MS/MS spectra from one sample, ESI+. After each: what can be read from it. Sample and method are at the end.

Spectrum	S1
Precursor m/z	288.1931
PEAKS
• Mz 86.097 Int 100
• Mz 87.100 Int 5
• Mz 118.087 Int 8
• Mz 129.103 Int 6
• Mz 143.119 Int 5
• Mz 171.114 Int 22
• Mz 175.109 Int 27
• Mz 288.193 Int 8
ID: Tentatively Ile-Gly-Val, CCC(C)C(N)C(=O)NCC(=O)NC(C(=O)O)C(C)C or a related isomer (C13H25N3O4, [M+H]+). Class: Polypeptides. (p = 0.56). RT 2.0 min.
Assigned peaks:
- 288.193 C13H26N3O4+ (precursor)
- 175.109 C7H15N2O3+
- 171.114 C8H15N2O2+
- 143.119 C7H15N2O+
- 129.103 C6H13N2O+
- 118.087 C5H12NO2+
- 86.097 C5H12N+
Possible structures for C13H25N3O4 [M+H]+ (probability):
- Ile-Gly-Val, CCC(C)C(N)C(=O)NCC(=O)NC(C(=O)O)C(C)C, p=56%
- Leu-Gly-Val, CC(C)CC(N)C(=O)NCC(=O)NC(C(=O)O)C(C)C, p=6%
- not listed, p=38%

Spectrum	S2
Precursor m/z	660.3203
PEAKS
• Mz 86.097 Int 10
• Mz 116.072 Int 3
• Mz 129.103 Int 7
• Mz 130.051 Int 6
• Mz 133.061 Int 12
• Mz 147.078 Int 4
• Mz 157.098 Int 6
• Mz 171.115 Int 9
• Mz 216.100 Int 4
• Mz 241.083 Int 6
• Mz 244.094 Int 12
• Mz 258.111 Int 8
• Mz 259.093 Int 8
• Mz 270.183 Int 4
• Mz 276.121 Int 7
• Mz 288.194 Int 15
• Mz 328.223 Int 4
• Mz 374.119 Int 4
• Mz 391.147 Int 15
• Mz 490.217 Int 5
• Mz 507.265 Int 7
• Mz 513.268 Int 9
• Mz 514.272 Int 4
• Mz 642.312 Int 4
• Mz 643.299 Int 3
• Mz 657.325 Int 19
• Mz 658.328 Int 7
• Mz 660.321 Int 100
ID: Likely formula C27H45N7O12 ([M+H]+, ion C27H46N7O12+). Class: Polypeptides. (p = 0.97). RT 2.0 min.
Assigned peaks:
- 660.321 C27H46N7O12+ (precursor)
- 643.299 C27H43N6O12+ (NH3 lost)
- 642.312 C27H44N7O11+ (H2O lost)
- 391.147 C14H23N4O9+
- 157.098 C7H13N2O2+
- 147.078 C5H11N2O3+
- 133.061 C4H9N2O3+
- 130.051 C5H8NO3+
- 129.103 C6H13N2O+
- 86.097 C5H12N+

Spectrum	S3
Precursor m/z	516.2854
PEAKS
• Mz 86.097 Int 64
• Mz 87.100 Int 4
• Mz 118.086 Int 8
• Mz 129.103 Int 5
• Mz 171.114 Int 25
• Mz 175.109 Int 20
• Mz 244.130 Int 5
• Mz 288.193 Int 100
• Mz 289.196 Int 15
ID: Fragments with one fitting formula: 129.103 C6H13N2O+, 118.086 C5H12NO2+, 86.097 C5H12N+. Formula: undetermined. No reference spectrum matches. RT 2.1 min.

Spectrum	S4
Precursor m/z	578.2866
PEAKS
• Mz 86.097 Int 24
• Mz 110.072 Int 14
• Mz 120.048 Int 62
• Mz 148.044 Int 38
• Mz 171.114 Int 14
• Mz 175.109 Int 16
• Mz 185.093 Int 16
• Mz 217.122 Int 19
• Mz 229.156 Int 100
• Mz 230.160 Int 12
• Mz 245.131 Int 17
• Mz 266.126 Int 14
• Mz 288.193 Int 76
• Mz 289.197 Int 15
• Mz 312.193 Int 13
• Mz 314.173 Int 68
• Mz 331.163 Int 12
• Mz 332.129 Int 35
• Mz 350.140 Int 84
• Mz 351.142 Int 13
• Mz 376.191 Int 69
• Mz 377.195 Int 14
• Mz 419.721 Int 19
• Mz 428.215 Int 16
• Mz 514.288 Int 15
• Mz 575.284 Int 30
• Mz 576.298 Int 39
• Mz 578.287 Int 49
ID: Likely formula C24H43N5O9S ([M+H]+, ion C24H44N5O9S+). (p = 0.84). RT 2.1 min.
Assigned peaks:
- 578.287 C24H44N5O9S+ (precursor)
- 514.288 C23H40N5O8+ (CH4OS lost)
- 376.191 C16H30N3O5S+
- 350.140 C13H24N3O6S+
- 332.129 C13H22N3O5S+
- 312.193 C15H26N3O4+
- 288.193 C13H26N3O4+
- 245.131 C14H17N2O2+
- 229.156 C11H21N2O3+
- 217.122 C14H17O2+
- 185.093 C8H13N2O3+
- 175.109 C7H15N2O3+
- 171.114 C8H15N2O2+
- 148.044 C5H10NO2S+
- 120.048 C4H10NOS+
- 110.072 C5H8N3+
- 86.097 C5H12N+
Possible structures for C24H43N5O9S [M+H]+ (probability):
- CC(C)CC(NC(=O)C1CCCN1C(=O)C(CCS(C)=O)NC(=O)C(NC(=O)C(N)C(C)O)C(C)O)C(=O)O (in silico), p=7%
- CCC(C)C(NC(=O)C1CCCN1C(=O)C(CCS(C)=O)NC(=O)C(NC(=O)C(N)C(C)O)C(C)O)C(=O)O (in silico), p=3%
- not listed, p=90%

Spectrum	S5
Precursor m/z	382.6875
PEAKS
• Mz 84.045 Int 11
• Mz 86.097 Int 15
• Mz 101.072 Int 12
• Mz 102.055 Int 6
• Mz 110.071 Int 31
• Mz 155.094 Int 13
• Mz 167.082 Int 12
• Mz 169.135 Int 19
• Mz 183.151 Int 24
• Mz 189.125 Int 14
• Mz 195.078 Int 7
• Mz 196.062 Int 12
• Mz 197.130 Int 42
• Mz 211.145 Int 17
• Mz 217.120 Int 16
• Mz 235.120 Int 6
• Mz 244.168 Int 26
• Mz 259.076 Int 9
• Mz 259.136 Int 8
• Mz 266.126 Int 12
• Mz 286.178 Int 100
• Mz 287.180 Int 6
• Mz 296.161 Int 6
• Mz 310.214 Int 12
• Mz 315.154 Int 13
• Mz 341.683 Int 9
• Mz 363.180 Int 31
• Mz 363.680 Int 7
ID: Fragments with one fitting formula: 169.135 C9H17N2O+, 102.055 C4H8NO2+, 101.072 C4H9N2O+, 86.097 C5H12N+, 84.045 C4H6NO+. Formula: undetermined. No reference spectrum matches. RT 2.1 min.

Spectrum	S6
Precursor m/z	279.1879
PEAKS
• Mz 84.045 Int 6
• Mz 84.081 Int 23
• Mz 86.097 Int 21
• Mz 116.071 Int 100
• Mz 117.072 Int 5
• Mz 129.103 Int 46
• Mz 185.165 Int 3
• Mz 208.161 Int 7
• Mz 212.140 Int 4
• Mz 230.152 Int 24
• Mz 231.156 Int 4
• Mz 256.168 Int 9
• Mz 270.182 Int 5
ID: Fragments with one fitting formula: 86.097 C5H12N+, 84.081 C5H10N+. Formula: undetermined. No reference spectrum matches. RT 2.1 min.

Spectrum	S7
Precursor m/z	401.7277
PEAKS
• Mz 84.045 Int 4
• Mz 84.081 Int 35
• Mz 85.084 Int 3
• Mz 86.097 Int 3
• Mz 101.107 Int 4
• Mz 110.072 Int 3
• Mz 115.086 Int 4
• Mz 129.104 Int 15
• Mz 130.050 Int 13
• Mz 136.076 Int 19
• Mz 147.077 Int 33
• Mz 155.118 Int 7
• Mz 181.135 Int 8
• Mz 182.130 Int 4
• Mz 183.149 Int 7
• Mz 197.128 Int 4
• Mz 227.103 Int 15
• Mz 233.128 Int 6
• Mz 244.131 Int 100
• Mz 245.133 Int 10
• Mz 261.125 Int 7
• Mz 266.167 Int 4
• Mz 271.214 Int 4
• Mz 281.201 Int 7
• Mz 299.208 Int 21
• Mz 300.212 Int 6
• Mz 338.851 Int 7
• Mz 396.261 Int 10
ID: Fragments with one fitting formula: 130.050 C5H8NO3+, 129.104 C6H13N2O+, 84.081 C5H10N+. Formula: undetermined. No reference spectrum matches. RT 2.1 min.

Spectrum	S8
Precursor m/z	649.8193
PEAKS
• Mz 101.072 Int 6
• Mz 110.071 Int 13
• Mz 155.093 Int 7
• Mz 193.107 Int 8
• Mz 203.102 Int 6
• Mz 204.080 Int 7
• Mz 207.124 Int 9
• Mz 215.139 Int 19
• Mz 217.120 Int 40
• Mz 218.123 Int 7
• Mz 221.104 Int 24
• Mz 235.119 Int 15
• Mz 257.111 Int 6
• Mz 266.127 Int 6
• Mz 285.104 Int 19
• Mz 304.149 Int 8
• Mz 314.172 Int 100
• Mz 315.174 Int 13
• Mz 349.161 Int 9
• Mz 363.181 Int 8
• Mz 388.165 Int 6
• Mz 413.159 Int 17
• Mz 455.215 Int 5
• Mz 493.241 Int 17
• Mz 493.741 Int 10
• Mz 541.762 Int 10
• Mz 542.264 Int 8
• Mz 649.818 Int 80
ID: Fragments with one fitting formula: 101.072 C4H9N2O+. Formula: undetermined. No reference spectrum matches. RT 2.2 min.

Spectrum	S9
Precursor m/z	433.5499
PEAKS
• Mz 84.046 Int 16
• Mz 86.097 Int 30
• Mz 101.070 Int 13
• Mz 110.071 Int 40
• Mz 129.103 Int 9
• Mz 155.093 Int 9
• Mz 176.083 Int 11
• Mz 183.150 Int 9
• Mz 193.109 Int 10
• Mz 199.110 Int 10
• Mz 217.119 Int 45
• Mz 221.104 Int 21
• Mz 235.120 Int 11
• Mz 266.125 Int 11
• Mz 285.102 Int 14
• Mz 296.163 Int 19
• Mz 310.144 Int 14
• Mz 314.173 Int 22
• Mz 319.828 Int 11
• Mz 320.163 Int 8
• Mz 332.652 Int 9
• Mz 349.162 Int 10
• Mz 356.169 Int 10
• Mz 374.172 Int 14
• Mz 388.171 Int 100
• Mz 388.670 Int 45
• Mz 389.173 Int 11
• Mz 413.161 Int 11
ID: Fragments with one fitting formula: 101.070 C4H9N2O+, 86.097 C5H12N+, 84.046 C4H6NO+. Formula: undetermined. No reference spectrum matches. RT 2.2 min.

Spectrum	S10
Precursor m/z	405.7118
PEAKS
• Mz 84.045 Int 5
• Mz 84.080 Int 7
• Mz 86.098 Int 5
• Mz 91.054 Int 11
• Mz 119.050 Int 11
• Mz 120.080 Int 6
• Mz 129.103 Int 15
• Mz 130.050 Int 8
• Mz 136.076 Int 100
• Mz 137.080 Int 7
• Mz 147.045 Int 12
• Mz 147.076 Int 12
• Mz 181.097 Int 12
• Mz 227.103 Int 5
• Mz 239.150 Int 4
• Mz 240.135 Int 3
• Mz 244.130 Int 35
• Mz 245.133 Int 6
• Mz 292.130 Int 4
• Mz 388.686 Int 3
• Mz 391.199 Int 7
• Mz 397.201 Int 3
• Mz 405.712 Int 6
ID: Fragments with one fitting formula: 147.076 C5H11N2O3+, 130.050 C5H8NO3+, 91.054 C7H7+, 86.098 C5H12N+, 84.080 C5H10N+, 84.045 C4H6NO+. Formula: undetermined. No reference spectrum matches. RT 2.2 min.

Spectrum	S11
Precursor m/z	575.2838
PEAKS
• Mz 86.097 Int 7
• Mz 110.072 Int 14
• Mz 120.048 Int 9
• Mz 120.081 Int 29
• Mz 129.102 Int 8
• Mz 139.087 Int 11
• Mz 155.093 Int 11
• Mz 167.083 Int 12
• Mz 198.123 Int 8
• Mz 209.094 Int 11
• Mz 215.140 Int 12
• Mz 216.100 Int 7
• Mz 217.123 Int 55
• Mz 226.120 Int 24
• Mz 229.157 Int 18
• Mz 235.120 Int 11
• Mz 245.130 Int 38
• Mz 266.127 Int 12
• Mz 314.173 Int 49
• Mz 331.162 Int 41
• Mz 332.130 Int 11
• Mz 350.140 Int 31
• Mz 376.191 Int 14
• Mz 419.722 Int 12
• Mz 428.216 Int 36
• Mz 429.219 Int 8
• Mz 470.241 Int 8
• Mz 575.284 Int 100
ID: Tentatively NC(=O)CCC(NC(=O)C1CCCN1C(=O)C1CCCN1C(=O)C(N)Cc1ccccc1)C(=O)NC(CO)C(=O)O or a related isomer (C27H38N6O8, [M+H]+). Class: Polypeptides. (p = 0.51). RT 2.2 min.
Assigned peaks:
- 575.284 C27H39N6O8+ (precursor)
- 470.241 C24H32N5O5+
- 428.216 C18H30N5O7+
- 376.191 C24H26NO3+
- 350.140 C21H20NO4+
- 331.162 C13H23N4O6+
- 314.173 C14H24N3O5+
- 266.127 C11H16N5O3+
- 245.130 C14H17N2O2+
- 229.157 C11H21N2O3+
- 226.120 C10H16N3O3+
- 217.123 C14H17O2+
- 215.140 C10H19N2O3+
- 209.094 C10H13N2O3+
- 167.083 C8H11N2O2+
- 155.093 C6H11N4O+
- 139.087 C7H11N2O+
- 120.081 C8H10N+
- 110.072 C5H8N3+
- 86.097 C5H12N+
Possible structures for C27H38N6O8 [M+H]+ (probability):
- NC(=O)CCC(NC(=O)C1CCCN1C(=O)C1CCCN1C(=O)C(N)Cc1ccccc1)C(=O)NC(CO)C(=O)O, p=36%
- not listed, p=64%

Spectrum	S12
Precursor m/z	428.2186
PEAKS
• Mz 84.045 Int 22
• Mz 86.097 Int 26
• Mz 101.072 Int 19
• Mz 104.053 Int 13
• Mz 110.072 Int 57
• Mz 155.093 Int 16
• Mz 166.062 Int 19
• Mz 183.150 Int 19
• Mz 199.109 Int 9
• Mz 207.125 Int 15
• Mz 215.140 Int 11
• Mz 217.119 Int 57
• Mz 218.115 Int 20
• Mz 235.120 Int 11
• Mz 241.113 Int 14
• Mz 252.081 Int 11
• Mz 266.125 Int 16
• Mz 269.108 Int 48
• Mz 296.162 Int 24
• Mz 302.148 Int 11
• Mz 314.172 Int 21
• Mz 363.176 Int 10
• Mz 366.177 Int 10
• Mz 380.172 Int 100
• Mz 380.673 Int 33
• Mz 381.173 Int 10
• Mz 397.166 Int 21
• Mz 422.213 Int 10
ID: Fragments with one fitting formula: 101.072 C4H9N2O+, 86.097 C5H12N+, 84.045 C4H6NO+. Formula: undetermined. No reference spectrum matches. RT 2.2 min.

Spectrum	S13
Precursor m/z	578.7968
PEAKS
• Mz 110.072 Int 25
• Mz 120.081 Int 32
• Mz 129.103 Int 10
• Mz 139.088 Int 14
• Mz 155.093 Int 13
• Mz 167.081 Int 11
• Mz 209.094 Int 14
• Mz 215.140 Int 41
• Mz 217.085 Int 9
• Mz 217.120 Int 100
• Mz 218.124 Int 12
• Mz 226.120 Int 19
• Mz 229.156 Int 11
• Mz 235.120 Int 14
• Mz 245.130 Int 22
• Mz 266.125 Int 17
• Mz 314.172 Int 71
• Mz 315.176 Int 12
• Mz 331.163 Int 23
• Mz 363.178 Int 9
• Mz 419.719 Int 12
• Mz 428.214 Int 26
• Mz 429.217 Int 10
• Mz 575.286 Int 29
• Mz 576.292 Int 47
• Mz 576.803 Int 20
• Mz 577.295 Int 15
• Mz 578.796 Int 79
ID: Fragments with one fitting formula: 139.088 C7H11N2O+, 129.103 C6H13N2O+, 120.081 C8H10N+. Formula: undetermined. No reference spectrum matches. RT 2.2 min.

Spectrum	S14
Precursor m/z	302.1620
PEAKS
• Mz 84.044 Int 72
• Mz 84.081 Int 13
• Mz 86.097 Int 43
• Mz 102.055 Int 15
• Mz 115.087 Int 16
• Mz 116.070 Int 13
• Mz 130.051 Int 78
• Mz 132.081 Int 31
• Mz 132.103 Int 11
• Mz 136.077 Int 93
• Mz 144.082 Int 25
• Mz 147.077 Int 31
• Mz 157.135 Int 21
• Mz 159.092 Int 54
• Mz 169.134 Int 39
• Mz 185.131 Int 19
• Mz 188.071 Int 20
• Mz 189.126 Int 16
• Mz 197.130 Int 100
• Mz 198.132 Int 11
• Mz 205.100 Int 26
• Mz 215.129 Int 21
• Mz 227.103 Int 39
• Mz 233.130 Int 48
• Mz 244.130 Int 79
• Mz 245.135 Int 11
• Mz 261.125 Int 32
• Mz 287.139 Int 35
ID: Fragments with one fitting formula: 157.135 C8H17N2O+, 144.082 C10H10N+, 132.081 C9H10N+, 130.051 C5H8NO3+, 116.070 C5H10NO2+, 115.087 C5H11N2O+, 102.055 C4H8NO2+, 86.097 C5H12N+, 84.081 C5H10N+, 84.044 C4H6NO+. Formula: undetermined. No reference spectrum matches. RT 2.2 min.

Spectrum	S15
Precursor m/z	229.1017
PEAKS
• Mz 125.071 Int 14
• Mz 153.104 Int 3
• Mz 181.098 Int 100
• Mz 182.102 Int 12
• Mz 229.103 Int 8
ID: Tentatively cyclo(methionylpropyl), CSCCC1NC(=O)C2CCCN2C1=O or a related isomer (C10H16N2O2S, [M+H]+). (p = 0.60). RT 2.2 min.
Assigned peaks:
- 229.103 C10H17N2O2S+ (precursor)
- 181.098 C9H13N2O2+ (CH4S lost)
- 125.071 C6H9N2O+
Possible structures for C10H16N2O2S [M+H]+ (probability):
- cyclo(methionylpropyl), CSCCC1NC(=O)C2CCCN2C1=O, p=60%
- not listed, p=40%

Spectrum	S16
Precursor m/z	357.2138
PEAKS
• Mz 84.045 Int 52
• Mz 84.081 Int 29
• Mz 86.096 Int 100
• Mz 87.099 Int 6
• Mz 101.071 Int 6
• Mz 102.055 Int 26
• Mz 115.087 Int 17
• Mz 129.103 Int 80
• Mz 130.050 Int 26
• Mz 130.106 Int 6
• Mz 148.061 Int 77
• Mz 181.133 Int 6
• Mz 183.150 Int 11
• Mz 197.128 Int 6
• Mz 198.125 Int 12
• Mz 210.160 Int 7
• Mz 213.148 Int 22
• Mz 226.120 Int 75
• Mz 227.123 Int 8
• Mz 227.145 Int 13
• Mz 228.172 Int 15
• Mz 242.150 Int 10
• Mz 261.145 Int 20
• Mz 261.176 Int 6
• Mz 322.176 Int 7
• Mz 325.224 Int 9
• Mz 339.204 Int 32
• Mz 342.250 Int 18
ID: Likely formula C16H28N4O5 ([M+H]+, ion C16H29N4O5+). (p = 0.87). RT 2.3 min.
Assigned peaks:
- 339.204 C16H27N4O4+ (H2O lost)
- 322.176 C16H24N3O4+ (H2O + NH3 lost)
- 261.145 C11H21N2O5+ (C5H8N2 lost)
- 242.150 C11H20N3O3+
- 228.172 C11H22N3O2+
- 226.120 C10H16N3O3+
- 213.148 C12H21O3+
- 210.160 C11H20N3O+
- 198.125 C9H16N3O2+
- 197.128 C10H17N2O2+
- 183.150 C10H19N2O+
- 181.133 C10H17N2O+
- 148.061 C5H10NO4+
- 130.050 C5H8NO3+
- 129.103 C6H13N2O+
- 115.087 C5H11N2O+
- 102.055 C4H8NO2+
- 101.071 C4H9N2O+
- 86.096 C5H12N+
- 84.081 C5H10N+
- 84.045 C4H6NO+

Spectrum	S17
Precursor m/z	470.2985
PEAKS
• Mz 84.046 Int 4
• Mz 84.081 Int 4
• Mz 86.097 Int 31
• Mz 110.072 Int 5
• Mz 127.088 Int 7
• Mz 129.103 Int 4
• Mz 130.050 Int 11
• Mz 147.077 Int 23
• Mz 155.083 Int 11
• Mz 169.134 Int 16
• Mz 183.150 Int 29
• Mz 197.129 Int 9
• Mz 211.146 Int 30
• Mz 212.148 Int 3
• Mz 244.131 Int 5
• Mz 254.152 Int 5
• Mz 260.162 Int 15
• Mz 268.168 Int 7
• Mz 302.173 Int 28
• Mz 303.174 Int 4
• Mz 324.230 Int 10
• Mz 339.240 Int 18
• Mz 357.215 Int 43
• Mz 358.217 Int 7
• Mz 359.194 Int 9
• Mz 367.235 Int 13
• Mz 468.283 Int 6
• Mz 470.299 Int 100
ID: Likely formula C22H39N5O6 ([M+H]+, ion C22H40N5O6+). Class: Polypeptides. (p = 0.80). RT 2.3 min.
Assigned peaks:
- 470.299 C22H40N5O6+ (precursor)
- 367.235 C18H31N4O4+
- 359.194 C15H27N4O6+
- 357.215 C16H29N4O5+
- 339.240 C17H31N4O3+
- 324.230 C17H30N3O3+
- 260.162 C11H22N3O4+
- 211.146 C11H19N2O2+
- 197.129 C10H17N2O2+
- 183.150 C10H19N2O+
- 169.134 C9H17N2O+
- 155.083 C7H11N2O2+
- 147.077 C5H11N2O3+
- 130.050 C5H8NO3+
- 129.103 C6H13N2O+
- 127.088 C6H11N2O+
- 110.072 C5H8N3+
- 86.097 C5H12N+
- 84.081 C5H10N+
- 84.046 C4H6NO+

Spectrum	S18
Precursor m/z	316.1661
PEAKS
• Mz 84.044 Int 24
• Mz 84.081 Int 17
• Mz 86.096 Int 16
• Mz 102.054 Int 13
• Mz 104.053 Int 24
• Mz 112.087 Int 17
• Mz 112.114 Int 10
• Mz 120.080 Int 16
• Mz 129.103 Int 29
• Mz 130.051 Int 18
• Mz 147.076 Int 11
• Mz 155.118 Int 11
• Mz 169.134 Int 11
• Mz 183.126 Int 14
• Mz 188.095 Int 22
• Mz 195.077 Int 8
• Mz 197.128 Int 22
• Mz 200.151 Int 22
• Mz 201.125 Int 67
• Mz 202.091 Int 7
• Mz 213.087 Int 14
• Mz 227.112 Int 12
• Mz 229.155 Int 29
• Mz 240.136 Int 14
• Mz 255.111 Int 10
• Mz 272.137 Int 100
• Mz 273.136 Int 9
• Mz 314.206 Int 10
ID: Fragments with one fitting formula: 130.051 C5H8NO3+, 102.054 C4H8NO2+, 86.096 C5H12N+, 84.081 C5H10N+, 84.044 C4H6NO+. Formula: undetermined. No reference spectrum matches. RT 2.3 min.

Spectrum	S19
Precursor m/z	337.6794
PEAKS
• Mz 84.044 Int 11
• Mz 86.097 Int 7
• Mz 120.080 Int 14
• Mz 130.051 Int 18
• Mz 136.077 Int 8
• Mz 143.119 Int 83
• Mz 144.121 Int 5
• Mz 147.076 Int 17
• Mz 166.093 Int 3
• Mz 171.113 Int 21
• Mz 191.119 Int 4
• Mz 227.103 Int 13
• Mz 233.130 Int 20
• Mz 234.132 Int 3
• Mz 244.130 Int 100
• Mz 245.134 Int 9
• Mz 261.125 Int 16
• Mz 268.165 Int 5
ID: Fragments with one fitting formula: 136.077 C8H10NO+, 130.051 C5H8NO3+, 86.097 C5H12N+. Formula: undetermined. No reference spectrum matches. RT 2.3 min.

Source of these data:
Organism or sample type: Escherichia coli
Acquired on: maXis 4G
Preparation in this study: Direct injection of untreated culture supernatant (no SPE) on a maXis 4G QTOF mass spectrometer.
Sample: method: direct injection, maXis 4G; setting: American Gut bloom isolates; material: culture supernatant; extract: untreated, no SPE
Study: AMG Bloom Attack untreated supernatant
